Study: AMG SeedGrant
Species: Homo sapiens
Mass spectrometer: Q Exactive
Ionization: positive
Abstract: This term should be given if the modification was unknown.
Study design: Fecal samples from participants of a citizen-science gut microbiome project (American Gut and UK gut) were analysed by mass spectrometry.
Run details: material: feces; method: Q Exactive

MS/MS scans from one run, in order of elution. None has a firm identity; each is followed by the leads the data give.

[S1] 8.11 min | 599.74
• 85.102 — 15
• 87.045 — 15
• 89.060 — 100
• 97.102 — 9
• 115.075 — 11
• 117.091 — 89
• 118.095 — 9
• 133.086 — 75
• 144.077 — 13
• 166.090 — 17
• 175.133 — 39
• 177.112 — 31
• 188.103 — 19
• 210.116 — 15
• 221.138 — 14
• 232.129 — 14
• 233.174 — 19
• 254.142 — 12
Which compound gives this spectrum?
Fragments with one fitting formula: 97.102 C7H13+, 89.060 C4H9O2+, 87.045 C4H7O2+, 85.102 C6H13+. Commonly read as 89.060 (polyethylene glycol unit), though other structures fit.

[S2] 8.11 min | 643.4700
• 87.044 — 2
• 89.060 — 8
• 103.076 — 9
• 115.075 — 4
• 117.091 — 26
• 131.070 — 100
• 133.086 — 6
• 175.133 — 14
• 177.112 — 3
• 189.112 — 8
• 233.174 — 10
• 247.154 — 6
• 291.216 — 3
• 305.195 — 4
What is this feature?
Fragments with one fitting formula: 89.060 C4H9O2+.

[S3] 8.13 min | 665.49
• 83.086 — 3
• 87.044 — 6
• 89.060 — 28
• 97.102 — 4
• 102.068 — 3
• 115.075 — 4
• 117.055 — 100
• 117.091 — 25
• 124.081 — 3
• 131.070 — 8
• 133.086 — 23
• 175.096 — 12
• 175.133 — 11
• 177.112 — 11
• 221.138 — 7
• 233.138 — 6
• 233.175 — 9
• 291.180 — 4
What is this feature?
Fragments with one fitting formula: 117.055 C5H9O3+, 89.060 C4H9O2+, 87.044 C4H7O2+. Commonly read as 89.060 (polyethylene glycol unit), though other structures fit.

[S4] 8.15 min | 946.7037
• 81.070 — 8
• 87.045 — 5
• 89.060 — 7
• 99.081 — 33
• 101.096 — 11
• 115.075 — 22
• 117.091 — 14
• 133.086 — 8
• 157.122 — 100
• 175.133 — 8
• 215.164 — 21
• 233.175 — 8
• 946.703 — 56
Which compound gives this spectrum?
Fragments with one fitting formula: 89.060 C4H9O2+, 81.070 C6H9+.

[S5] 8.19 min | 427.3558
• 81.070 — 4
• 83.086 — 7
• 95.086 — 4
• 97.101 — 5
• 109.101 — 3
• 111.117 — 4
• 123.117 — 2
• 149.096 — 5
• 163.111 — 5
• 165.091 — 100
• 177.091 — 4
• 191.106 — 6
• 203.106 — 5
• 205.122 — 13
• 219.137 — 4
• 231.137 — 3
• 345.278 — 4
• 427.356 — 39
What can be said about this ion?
Fragments with one fitting formula: 97.101 C7H13+, 83.086 C6H11+.

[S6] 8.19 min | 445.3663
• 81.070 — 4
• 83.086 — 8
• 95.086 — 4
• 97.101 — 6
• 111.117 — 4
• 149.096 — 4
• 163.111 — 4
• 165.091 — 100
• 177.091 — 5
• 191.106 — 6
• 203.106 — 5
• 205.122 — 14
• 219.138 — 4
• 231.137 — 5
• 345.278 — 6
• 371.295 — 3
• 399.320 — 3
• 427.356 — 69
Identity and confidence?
Fragments with one fitting formula: 97.101 C7H13+, 83.086 C6H11+.

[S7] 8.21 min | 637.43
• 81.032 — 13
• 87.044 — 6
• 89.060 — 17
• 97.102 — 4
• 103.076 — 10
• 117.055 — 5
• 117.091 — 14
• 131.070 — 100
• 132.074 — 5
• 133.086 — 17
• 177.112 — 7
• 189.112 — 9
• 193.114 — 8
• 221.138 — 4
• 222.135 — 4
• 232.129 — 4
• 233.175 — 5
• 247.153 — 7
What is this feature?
Fragments with one fitting formula: 89.060 C4H9O2+, 87.044 C4H7O2+. Commonly read as 89.060 (polyethylene glycol unit), though other structures fit.

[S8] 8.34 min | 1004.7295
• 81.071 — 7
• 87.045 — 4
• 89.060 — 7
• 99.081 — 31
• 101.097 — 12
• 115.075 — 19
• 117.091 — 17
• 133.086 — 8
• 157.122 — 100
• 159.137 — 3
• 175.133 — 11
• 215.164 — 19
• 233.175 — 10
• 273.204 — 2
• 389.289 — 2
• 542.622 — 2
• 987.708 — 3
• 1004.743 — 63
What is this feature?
Fragments with one fitting formula: 101.097 C6H13O+, 89.060 C4H9O2+, 81.071 C6H9+.

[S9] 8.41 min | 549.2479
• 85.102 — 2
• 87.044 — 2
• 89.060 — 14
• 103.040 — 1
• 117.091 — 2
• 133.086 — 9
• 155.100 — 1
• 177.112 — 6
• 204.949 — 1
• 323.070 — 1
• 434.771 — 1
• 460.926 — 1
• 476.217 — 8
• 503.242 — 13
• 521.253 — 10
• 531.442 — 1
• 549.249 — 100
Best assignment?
Fragments with one fitting formula: 103.040 C4H7O3+, 89.060 C4H9O2+, 87.044 C4H7O2+, 85.102 C6H13+. Commonly read as 89.060 (polyethylene glycol unit), though other structures fit.

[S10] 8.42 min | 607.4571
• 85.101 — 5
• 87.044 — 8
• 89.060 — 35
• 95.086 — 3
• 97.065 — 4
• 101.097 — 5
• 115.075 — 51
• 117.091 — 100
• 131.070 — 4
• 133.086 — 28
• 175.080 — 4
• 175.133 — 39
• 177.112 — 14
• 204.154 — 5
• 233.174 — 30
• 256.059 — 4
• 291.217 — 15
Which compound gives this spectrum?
Fragments with one fitting formula: 89.060 C4H9O2+, 87.044 C4H7O2+. Commonly read as 89.060 (polyethylene glycol unit), though other structures fit.

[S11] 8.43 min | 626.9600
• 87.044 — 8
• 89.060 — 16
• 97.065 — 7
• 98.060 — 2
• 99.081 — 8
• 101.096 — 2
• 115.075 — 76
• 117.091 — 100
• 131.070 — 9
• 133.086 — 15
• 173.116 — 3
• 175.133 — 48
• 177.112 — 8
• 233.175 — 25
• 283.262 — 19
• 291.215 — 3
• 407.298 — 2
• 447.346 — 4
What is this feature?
Fragments with one fitting formula: 89.060 C4H9O2+, 87.044 C4H7O2+. Commonly read as 89.060 (polyethylene glycol unit), though other structures fit.

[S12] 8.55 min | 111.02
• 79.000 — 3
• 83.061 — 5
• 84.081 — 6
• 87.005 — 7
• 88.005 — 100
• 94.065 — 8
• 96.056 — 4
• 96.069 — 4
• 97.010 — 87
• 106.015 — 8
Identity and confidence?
No annotation.

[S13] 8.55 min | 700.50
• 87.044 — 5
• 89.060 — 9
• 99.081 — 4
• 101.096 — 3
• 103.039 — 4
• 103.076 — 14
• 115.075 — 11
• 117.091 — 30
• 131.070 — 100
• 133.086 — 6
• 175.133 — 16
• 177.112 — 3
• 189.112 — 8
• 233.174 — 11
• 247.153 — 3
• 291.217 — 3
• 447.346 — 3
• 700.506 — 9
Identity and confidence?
Fragments with one fitting formula: 89.060 C4H9O2+.

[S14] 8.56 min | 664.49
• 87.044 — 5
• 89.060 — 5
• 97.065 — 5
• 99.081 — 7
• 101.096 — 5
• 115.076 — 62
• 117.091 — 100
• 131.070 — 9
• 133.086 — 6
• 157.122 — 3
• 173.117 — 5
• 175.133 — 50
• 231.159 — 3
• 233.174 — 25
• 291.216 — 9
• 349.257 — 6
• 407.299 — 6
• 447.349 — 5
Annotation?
Fragments with one fitting formula: 89.060 C4H9O2+.

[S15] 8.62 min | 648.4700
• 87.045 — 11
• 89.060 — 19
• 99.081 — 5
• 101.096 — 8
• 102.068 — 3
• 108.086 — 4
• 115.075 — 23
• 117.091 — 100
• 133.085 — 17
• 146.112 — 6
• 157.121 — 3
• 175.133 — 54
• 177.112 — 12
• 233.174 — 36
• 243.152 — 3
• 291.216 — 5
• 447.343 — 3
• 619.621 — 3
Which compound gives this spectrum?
Fragments with one fitting formula: 89.060 C4H9O2+, 87.045 C4H7O2+. Commonly read as 89.060 (polyethylene glycol unit), though other structures fit.

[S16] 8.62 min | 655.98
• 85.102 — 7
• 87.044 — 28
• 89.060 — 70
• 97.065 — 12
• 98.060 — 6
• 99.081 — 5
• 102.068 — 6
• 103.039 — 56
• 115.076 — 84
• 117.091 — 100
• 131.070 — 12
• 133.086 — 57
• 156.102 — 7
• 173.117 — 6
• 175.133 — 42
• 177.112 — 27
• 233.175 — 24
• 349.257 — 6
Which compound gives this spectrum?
Fragments with one fitting formula: 103.039 C4H7O3+, 89.060 C4H9O2+, 87.044 C4H7O2+, 85.102 C6H13+. Commonly read as 89.060 (polyethylene glycol unit), though other structures fit.

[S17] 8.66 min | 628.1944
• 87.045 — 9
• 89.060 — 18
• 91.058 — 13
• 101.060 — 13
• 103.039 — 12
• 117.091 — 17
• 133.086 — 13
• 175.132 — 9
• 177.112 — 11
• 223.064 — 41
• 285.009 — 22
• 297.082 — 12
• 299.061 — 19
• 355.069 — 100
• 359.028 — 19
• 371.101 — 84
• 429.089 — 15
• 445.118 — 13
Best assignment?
Likely siloxane background ion. Confidence 0.95.

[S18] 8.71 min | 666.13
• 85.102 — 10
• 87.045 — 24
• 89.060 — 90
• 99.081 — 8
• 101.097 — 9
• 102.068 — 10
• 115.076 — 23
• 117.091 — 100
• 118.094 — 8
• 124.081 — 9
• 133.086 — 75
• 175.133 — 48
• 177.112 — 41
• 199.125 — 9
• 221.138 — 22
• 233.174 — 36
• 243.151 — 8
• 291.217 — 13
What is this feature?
Fragments with one fitting formula: 89.060 C4H9O2+, 87.045 C4H7O2+, 85.102 C6H13+. Commonly read as 89.060 (polyethylene glycol unit), though other structures fit.

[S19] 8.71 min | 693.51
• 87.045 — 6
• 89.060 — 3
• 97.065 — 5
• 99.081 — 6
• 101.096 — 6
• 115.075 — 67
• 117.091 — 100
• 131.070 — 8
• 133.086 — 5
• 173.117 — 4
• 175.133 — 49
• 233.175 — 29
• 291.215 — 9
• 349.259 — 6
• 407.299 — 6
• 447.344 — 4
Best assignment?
Fragments with one fitting formula: 87.045 C4H7O2+.

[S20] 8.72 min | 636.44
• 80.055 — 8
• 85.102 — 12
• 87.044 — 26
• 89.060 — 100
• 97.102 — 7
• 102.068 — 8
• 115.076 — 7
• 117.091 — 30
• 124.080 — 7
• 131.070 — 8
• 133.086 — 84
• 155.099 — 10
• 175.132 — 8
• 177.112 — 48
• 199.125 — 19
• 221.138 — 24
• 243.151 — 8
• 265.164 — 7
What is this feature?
Fragments with one fitting formula: 97.102 C7H13+, 89.060 C4H9O2+, 87.044 C4H7O2+, 85.102 C6H13+. Commonly read as 89.060 (polyethylene glycol unit), though other structures fit.

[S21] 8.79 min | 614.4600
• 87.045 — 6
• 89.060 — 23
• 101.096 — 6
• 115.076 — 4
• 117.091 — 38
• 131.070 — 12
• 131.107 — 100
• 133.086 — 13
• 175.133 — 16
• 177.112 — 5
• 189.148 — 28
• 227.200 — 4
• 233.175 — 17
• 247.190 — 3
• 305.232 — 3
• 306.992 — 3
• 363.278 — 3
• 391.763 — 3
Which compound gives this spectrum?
Fragments with one fitting formula: 89.060 C4H9O2+, 87.045 C4H7O2+. Commonly read as 89.060 (polyethylene glycol unit), though other structures fit.

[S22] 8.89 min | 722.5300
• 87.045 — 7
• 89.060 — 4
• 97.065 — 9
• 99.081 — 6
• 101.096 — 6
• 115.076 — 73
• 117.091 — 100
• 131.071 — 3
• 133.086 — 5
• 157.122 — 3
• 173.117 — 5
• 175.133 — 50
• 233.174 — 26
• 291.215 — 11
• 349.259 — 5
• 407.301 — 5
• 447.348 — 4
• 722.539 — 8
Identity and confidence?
Fragments with one fitting formula: 87.045 C4H7O2+.

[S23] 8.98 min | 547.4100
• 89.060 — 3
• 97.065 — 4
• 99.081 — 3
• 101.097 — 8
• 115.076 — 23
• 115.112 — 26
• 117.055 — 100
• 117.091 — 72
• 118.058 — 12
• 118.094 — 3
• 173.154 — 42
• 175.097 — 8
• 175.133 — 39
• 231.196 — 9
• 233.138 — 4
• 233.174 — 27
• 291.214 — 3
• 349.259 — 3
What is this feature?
Fragments with one fitting formula: 117.055 C5H9O3+.

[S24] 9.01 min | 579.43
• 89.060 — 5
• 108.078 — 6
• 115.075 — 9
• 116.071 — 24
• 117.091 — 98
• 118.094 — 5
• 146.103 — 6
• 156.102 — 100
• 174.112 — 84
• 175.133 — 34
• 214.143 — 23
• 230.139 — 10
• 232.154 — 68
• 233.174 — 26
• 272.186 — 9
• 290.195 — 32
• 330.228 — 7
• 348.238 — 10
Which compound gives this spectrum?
Fragments with one fitting formula: 116.071 C5H10NO2+, 89.060 C4H9O2+.

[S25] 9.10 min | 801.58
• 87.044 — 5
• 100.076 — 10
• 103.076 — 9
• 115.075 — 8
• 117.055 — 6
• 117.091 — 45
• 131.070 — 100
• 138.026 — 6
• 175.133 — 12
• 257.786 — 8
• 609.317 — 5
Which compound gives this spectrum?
Fragments with one fitting formula: 117.055 C5H9O3+, 87.044 C4H7O2+.
